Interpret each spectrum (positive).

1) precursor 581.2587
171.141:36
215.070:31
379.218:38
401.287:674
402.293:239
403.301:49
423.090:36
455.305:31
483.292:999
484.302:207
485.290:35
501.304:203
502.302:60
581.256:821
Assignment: Ion formula probably C24H46NaO12S+. Estimated probability 0.74. It comes off at 309 s.
Fragment ions: 581.256 = precursor | 501.304 = C24H46NaO9+ loss of SO3 | 483.292 = C24H44NaO8+ loss of H2O4S | 401.287 = C20H42NaO6+

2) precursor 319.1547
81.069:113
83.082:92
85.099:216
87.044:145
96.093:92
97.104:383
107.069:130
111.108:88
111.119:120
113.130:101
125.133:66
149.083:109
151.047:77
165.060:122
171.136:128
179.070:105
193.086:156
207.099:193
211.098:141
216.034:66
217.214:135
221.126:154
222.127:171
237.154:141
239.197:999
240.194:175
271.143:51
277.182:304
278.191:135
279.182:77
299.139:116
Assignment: By mass alone: 125.133 C9H17+, 87.044 C4H7O2+. It comes off at 309 s.

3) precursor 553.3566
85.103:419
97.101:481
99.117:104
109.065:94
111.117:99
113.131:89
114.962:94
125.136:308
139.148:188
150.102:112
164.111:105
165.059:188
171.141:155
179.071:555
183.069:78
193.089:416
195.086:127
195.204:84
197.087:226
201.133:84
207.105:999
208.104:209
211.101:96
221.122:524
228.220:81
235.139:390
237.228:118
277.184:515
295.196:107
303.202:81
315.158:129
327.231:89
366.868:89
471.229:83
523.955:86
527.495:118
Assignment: Possibly a dimer of the ion at 277.184. By mass alone: 139.148 C10H19+, 111.117 C8H15+, 99.117 C7H15+, 97.101 C7H13+. It comes off at 309 s.

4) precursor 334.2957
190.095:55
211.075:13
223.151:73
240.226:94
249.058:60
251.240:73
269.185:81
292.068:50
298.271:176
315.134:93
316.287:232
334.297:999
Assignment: Ion formula probably C18H40NO4+. This scan alone may not settle the call. It comes off at 309 s.

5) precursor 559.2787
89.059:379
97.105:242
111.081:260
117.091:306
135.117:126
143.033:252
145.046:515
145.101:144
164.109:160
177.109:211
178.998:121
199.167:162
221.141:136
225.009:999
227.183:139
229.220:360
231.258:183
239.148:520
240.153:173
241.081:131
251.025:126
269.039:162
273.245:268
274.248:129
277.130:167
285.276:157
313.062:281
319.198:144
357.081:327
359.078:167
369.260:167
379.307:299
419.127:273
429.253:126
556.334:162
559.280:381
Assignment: Ion formula C24H47O12S+; adduct and structure open. This scan alone may not settle the call. It comes off at 310 s.

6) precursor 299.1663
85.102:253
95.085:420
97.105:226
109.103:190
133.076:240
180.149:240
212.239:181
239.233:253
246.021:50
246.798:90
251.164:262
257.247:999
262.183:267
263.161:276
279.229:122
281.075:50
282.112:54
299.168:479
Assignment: Ion formula probably C19H23O3+. This scan alone may not settle the call. It comes off at 310 s.

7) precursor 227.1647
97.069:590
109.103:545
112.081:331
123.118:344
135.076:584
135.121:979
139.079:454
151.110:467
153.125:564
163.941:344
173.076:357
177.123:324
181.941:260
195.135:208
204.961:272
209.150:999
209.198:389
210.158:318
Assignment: Ion formula C13H23O3+; adduct and structure open. This scan alone may not settle the call. Much of the strong signal is not assigned to this ion. It comes off at 313 s.

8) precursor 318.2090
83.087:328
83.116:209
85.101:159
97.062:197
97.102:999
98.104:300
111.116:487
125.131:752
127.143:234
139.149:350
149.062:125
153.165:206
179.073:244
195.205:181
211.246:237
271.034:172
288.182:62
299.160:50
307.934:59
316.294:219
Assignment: Ion formula probably C16H32NO3S+. Estimated probability 0.81. It comes off at 313 s.
Fragment ions: 179.073 = C7H15O3S+ | 139.149 = C10H19+ | 125.131 = C9H17+ | 111.116 = C8H15+ | 97.102 = C7H13+ | 85.101 = C6H13+ | 83.087 = C6H11+

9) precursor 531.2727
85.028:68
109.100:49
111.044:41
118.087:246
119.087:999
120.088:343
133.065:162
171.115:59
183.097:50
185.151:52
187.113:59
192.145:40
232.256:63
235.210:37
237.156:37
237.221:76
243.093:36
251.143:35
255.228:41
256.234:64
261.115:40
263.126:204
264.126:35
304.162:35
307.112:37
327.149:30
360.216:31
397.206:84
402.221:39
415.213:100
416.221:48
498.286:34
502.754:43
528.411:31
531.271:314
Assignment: By mass alone: 119.087 C9H11+, 118.087 C5H12NO2+, 85.028 C4H5O2+. It comes off at 313 s.

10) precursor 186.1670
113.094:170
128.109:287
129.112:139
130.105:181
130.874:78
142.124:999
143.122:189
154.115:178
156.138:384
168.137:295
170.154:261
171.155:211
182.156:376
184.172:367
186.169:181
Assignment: Precursor loses C4H8 to 130.105. It comes off at 315 s.

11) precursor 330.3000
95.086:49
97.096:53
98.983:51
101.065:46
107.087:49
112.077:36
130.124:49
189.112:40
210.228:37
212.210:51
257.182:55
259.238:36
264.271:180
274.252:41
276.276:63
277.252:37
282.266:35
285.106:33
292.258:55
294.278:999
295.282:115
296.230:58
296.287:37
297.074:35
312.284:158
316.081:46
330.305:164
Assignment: Ion formula C19H40NO3+; adduct and structure open. This scan alone may not settle the call. Estimated probability 0.94. It comes off at 316 s.
Fragment ions: 294.278 = C19H36NO+ loss of 2 H2O | 264.271 = C18H34N+ loss of CH6O3 | 130.124 = C7H16NO+ | 107.087 = C8H11+ | 95.086 = C7H11+

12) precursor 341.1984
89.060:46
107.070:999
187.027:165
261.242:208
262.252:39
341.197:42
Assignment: [M+H]+ of C15H32O6S; a weak lead is 2-(2-undecoxyethoxy)ethyl hydrogen sulfate, CCCCCCCCCCCOCCOCCOS(=O)(=O)O or something close to it. Class: Organic sulfuric acids and derivatives. Estimated probability 0.59. It comes off at 318 s.
Fragment ions: 341.197 = precursor | 261.242 = C15H33O3+ loss of SO3 | 187.027 = C4H11O6S+ | 107.070 = C4H11O3+ | 89.060 = C4H9O2+
Structure candidates for C15H32O6S [M+H]+, most likely first: 2-(2-undecoxyethoxy)ethyl hydrogen sulfate, CCCCCCCCCCCOCCOCCOS(=O)(=O)O 0.59 | not listed 0.41

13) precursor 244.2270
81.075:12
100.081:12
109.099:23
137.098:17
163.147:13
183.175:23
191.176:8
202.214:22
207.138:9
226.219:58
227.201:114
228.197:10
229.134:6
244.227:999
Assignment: Ion formula C14H30NO2+; adduct and structure open. This scan alone may not settle the call. It comes off at 318 s.

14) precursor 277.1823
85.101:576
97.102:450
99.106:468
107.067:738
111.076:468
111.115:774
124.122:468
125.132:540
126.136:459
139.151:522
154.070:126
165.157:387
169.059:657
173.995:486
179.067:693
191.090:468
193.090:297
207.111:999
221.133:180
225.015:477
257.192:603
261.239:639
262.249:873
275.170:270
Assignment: Ion formula probably C14H29O3S+. This scan alone may not settle the call. Much of the strong signal is not assigned to this ion. It comes off at 319 s.

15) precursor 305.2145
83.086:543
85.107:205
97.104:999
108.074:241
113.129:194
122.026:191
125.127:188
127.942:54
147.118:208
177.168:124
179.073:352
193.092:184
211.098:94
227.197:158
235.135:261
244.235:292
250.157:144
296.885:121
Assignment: Ion formula probably C16H33O3S+. This scan alone may not settle the call. Much of the strong signal is not assigned to this ion. It comes off at 322 s.

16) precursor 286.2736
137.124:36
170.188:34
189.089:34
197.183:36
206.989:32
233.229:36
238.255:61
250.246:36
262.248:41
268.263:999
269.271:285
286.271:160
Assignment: Ion formula C17H36NO2+; adduct and structure open. This scan alone may not settle the call. Estimated probability 0.97. It comes off at 323 s.
Fragment ions: 286.271 = precursor | 268.263 = C17H34NO+ loss of H2O | 238.255 = C16H32N+ loss of CH4O2

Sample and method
Organism: Homo sapiens
Instrument: maXis
Preparation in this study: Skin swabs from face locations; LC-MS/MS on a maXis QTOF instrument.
Sample: treatment: Colgate facial cleanser; material: facial skin swab; time: day 14, 84 hours after use
Data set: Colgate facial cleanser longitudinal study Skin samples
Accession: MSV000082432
